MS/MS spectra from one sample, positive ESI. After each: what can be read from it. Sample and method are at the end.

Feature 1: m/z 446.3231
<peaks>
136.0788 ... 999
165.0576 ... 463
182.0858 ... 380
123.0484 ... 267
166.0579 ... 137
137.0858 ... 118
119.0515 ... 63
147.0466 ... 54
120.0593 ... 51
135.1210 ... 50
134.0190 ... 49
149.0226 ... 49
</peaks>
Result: Tentative composition C27H44NO4+. A better scan would help confirm this. Much of the strong signal is not assigned to this ion. Elutes at 479 s.

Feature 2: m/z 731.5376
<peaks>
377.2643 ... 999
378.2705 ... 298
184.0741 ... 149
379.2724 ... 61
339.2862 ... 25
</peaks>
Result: The ion is C42H76NaO8+. A better scan would help confirm this. Elutes at 466 s.

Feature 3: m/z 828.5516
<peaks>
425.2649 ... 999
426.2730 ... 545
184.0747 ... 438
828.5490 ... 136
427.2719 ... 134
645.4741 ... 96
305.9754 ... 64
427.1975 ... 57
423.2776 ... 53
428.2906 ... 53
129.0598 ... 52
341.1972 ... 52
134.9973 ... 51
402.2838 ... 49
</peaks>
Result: The ion is C48H79NO8P+. Elutes at 464 s.

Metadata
Source: Mus musculus
Mass spectrometer: maXis 4G
Extract: methanol-water (7:3)
Treatment: taurocholic acid gavage
Material: liver
Project: Bile acids gavage experiment
MassIVE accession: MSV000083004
